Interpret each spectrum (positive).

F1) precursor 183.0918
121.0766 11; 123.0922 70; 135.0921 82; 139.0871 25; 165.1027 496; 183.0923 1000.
Unassigned. Observed at 470 s.

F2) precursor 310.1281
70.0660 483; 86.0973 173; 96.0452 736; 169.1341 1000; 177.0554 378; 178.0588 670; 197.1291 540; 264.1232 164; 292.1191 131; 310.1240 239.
Ion C15H20NO6+, likely [M+H]+ of C15H19NO6; structure open. Observed at 470 s.

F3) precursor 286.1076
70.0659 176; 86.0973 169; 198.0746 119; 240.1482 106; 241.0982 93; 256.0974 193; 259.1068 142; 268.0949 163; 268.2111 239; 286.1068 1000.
Mass differences fit CH2O to 256.0974. Small ions: 86.0973 C5H12N+, 70.0659 C4H8N+. Often a marker: 86.0973 (leucine or isoleucine immonium), 70.0659 (proline immonium); isomers are possible. Observed at 470 s.

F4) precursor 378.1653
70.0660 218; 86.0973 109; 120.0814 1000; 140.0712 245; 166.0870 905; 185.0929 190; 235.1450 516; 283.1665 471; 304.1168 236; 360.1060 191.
Candidate ion formulas, none certain: C18H24N3O6+ (77% of fragment height). The first would be C18H23N3O6 as [M+H]+. If C18H24N3O6+: peaks explained: 235.1450 C13H19N2O2+, 185.0929 C8H13N2O3+, 166.0870 C9H12NO2+, 140.0712 C7H10NO2+, 120.0814 C8H10N+, 86.0973 C5H12N+, 70.0660 C4H8N+. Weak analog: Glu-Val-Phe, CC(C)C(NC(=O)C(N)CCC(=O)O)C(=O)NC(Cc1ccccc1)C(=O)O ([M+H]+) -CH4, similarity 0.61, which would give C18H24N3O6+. Observed at 470 s.

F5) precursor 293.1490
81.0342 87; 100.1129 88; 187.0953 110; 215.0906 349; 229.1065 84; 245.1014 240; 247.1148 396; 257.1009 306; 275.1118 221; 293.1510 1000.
Best ion formula, uncertain: C15H21N2O4+. A better scan would help confirm this. Observed at 470 s.

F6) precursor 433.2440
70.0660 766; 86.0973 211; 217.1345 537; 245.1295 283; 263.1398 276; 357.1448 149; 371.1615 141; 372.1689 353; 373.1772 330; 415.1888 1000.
Best ion formula, uncertain: C22H33N4O5+. Observed at 470 s.
Fragment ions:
  m/z 70.0660 C4H8N+
  m/z 86.0973 C5H12N+
  m/z 217.1345 C13H17N2O+
  m/z 245.1295 C14H17N2O2+
  m/z 263.1398 C14H19N2O3+
  m/z 372.1689 C20H24N2O5+•
  m/z 373.1772 C20H25N2O5+ (C2H8N2 lost)

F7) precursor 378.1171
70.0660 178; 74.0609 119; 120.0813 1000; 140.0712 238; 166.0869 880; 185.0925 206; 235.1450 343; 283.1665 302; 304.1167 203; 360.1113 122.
Small ions: 140.0712 C7H10NO2+, 120.0813 C8H10N+, 74.0609 C3H8NO+, 70.0660 C4H8N+. Often a marker: 120.0813 (phenylalanine immonium), 70.0660 (proline immonium); isomers are possible. Observed at 471 s.

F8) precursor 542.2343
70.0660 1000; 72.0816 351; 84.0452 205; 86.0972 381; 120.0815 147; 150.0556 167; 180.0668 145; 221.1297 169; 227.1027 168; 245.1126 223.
Small ions: 120.0815 C8H10N+, 86.0972 C5H12N+, 84.0452 C4H6NO+, 72.0816 C4H10N+, 70.0660 C4H8N+. Often a marker: 86.0972 (leucine or isoleucine immonium), 84.0452 (glutamate or glutamine fragment), 70.0660 (proline immonium); isomers are possible. Observed at 471 s.

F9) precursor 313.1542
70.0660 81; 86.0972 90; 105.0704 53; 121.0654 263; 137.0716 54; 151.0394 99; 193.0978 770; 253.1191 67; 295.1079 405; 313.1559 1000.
Best ion formula, uncertain: C18H21N2O3+. Observed at 471 s.
Fragment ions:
  m/z 70.0660 C4H8N+
  m/z 86.0972 C5H12N+
  m/z 105.0704 C8H9+
  m/z 121.0654 C8H9O+
  m/z 137.0716 C7H9N2O+
  m/z 151.0394 C8H7O3+
  m/z 193.0978 C10H13N2O2+
  m/z 313.1559 precursor

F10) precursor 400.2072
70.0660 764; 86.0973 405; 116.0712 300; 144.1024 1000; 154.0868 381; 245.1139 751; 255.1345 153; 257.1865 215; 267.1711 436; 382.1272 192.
Small ions: 154.0868 C8H12NO2+, 144.1024 C7H14NO2+, 116.0712 C5H10NO2+, 86.0973 C5H12N+, 70.0660 C4H8N+. Often a marker: 86.0973 (leucine or isoleucine immonium), 70.0660 (proline immonium); isomers are possible. Candidate ion formulas, none certain: C18H30N3O7+ (81% of fragment height). Observed at 471 s.

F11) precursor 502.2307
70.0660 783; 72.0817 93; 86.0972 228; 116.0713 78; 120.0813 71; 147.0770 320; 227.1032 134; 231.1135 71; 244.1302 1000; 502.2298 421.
Tentatively NC(=O)CCC(NC(=O)C1CCCN1C(=O)C(Cc1ccccc1)NC(=O)C1CCC(=O)N1)C(=O)O or a related isomer (C24H31N5O7, [M+H]+). Class: Polypeptides. Observed at 471 s.
Ranked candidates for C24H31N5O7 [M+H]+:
  NC(=O)CCC(NC(=O)C1CCCN1C(=O)C(Cc1ccccc1)NC(=O)C1CCC(=O)N1)C(=O)O, p=0.69
  something else, p=0.31
Fragment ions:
  m/z 70.0660 C4H8N+
  m/z 72.0817 C4H10N+
  m/z 86.0972 C5H12N+
  m/z 116.0713 C5H10NO2+
  m/z 120.0813 C8H10N+
  m/z 147.0770 C5H11N2O3+
  m/z 227.1032 C10H15N2O4+
  m/z 231.1135 C13H15N2O2+
  m/z 244.1302 C10H18N3O4+
  m/z 502.2298 precursor

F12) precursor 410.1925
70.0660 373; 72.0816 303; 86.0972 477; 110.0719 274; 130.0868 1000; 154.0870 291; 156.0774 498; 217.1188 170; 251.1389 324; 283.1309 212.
Small ions: 156.0774 C6H10N3O2+, 154.0870 C8H12NO2+, 130.0868 C6H12NO2+, 110.0719 C5H8N3+, 86.0972 C5H12N+, 72.0816 C4H10N+. Often a marker: 110.0719 (histidine immonium), 86.0972 (leucine or isoleucine immonium); isomers are possible. Observed at 471 s.

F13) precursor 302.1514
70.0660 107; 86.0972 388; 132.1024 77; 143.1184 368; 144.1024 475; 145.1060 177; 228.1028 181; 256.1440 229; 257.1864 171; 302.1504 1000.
Small ions: 144.1024 C7H14NO2+, 143.1184 C7H15N2O+, 132.1024 C6H14NO2+, 86.0972 C5H12N+, 70.0660 C4H8N+. Often a marker: 86.0972 (leucine or isoleucine immonium), 70.0660 (proline immonium); isomers are possible. Observed at 471 s.

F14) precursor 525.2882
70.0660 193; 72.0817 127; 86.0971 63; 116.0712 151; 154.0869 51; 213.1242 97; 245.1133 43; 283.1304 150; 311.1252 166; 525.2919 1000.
Small ions: 154.0869 C8H12NO2+, 116.0712 C5H10NO2+, 86.0971 C5H12N+, 72.0817 C4H10N+, 70.0660 C4H8N+. Often a marker: 86.0971 (leucine or isoleucine immonium), 70.0660 (proline immonium); isomers are possible. Observed at 471 s.

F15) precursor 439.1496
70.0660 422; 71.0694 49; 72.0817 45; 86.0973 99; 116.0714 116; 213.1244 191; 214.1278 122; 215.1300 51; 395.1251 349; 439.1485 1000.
Small ions: 116.0714 C5H10NO2+, 86.0973 C5H12N+, 70.0660 C4H8N+. Often a marker: 86.0973 (leucine or isoleucine immonium), 70.0660 (proline immonium); isomers are possible. Observed at 471 s.

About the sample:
Source given for the study: cereal vinegar sediment (food)
Mass spectrometer: Q Exactive HF-X
Extract: 80% methanol
Method: positive mode, HSS T3, Q Exactive HF-X
Material: cereal vinegar sediment
Dataset: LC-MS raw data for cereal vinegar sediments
